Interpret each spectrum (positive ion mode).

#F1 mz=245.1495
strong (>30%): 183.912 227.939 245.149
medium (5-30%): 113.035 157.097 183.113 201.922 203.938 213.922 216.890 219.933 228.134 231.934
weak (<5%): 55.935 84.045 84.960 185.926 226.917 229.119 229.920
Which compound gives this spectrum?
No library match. No formula scored well. Eluted at 1.7 min.

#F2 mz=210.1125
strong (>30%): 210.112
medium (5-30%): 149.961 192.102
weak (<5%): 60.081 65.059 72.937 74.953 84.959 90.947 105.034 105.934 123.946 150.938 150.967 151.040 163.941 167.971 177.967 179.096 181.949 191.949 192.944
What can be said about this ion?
Ion formula probably C11H16NO3+. Eluted at 1.7 min.

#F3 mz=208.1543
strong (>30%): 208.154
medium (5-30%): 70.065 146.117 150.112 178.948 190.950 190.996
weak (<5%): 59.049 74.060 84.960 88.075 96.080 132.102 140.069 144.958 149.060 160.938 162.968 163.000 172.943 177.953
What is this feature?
Ion formula probably C9H22NO4+. (p = 0.64). Eluted at 1.8 min.
Annotated peaks: 59.049 = C3H7O+; 70.065 = C4H8N+; 74.060 = C3H8NO+; 88.075 = C4H10NO+; 96.080 = C6H10N+; 132.102 = C6H14NO2+ (loss of C3H8O2); 146.117 = C7H16NO2+ (loss of C2H6O2); 150.112 = C6H16NO3+ (loss of C3H6O); 208.154 = C9H22NO4+ (precursor)

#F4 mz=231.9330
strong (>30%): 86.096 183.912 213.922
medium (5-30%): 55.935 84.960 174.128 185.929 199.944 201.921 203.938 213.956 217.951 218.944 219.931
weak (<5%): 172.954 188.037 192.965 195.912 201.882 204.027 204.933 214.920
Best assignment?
Reads as inorganic or metal-containing ion. (p = 0.80). Eluted at 2.0 min.

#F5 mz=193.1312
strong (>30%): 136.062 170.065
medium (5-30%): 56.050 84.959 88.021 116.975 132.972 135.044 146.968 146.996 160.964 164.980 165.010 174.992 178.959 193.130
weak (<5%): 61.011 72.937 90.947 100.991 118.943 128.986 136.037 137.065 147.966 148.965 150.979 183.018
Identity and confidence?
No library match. No formula scored well. Eluted at 2.2 min.

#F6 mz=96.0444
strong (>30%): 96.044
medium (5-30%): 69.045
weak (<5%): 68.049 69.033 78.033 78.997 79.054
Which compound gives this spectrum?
Ion formula probably C5H6NO+. Eluted at 2.3 min.

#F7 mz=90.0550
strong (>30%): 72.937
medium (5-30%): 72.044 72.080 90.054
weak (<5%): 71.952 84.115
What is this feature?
Likely formula C3H7NO2 ([M+H]+, ion C3H8NO2+). Some main peaks are unassigned, so the spectrum may be mixed. Eluted at 2.4 min.

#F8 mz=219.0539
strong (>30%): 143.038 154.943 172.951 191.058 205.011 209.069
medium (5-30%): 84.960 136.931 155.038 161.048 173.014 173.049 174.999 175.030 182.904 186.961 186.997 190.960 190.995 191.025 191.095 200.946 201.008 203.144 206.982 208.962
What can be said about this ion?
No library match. No formula scored well. Losses from the precursor: CO to 191.058, CH2O2 to 173.049. Eluted at 2.5 min.

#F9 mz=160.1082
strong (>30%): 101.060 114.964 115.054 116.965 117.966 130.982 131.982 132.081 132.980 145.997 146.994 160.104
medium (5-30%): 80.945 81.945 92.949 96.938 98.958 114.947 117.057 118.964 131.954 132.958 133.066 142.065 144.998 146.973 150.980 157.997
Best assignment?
Ion formula probably C6H14N3O2+. This spectrum alone may not be enough to confirm it. Eluted at 2.6 min.

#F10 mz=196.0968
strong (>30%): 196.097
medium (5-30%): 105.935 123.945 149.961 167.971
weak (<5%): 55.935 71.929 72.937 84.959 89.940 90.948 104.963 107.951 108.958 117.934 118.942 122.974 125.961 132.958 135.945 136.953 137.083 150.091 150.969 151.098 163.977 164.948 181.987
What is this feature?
Ion formula probably C10H14NO3+. Eluted at 2.7 min.

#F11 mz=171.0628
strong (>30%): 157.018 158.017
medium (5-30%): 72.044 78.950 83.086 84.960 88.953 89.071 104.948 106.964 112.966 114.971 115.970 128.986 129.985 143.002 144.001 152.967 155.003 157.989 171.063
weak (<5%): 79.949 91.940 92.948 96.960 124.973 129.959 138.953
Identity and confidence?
Ion formula probably C6H12NaO4+. This spectrum alone may not be enough to confirm it. Some main peaks are unassigned, so the spectrum may be mixed. Eluted at 2.7 min.

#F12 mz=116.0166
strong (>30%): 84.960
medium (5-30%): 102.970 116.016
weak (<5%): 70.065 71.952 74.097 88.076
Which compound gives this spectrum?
Reads as inorganic or metal-containing ion. (p = 0.80). Eluted at 2.7 min.

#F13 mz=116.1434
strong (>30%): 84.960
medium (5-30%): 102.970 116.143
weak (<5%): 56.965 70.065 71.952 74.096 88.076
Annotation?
Ion formula probably C7H18N+. This spectrum alone may not be enough to confirm it. Some main peaks are unassigned, so the spectrum may be mixed. Eluted at 2.7 min.

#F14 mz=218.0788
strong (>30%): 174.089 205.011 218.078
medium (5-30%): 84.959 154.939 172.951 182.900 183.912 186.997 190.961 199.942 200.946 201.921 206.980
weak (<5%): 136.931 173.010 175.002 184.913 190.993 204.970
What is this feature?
Ion formula probably C10H13NNaO3+. This ion alone may not settle the call. Eluted at 2.7 min.

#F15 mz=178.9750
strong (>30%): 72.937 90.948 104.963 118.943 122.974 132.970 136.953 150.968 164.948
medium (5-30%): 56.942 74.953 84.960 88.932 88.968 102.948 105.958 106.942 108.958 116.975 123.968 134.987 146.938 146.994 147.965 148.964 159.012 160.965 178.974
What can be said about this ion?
Reads as inorganic or metal-containing ion. (p = 0.80). Eluted at 2.7 min.

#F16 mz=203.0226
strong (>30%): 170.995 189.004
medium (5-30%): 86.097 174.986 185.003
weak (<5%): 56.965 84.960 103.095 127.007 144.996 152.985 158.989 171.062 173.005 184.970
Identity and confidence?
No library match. No formula scored well. Losses from the precursor: CH4O to 170.995. Eluted at 2.8 min.

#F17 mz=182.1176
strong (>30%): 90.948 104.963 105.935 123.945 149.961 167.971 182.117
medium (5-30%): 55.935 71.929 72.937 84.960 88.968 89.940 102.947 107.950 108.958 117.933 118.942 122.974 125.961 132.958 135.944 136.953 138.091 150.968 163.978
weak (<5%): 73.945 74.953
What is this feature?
Ion formula probably C10H16NO2+. Some main peaks are unassigned, so the spectrum may be mixed. Eluted at 2.9 min.

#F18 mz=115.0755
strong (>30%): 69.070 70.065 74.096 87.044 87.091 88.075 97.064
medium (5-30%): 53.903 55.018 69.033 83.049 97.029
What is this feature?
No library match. No formula scored well. Losses from the precursor: H2O to 97.064, C2H4 to 87.044, CH2O2 to 69.070, C2H6O to 69.033. Eluted at 3.0 min.

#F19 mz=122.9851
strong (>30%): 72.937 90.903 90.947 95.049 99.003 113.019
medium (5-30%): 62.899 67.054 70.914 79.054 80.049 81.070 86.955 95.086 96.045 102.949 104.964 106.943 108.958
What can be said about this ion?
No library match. No formula scored well. Eluted at 3.1 min.

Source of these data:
Organism or sample type: Mus musculus
Instrument: Q Exactive HF
Study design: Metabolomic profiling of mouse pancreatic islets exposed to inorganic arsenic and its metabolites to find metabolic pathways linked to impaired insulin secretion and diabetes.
Run details: material: pancreatic islets
Project: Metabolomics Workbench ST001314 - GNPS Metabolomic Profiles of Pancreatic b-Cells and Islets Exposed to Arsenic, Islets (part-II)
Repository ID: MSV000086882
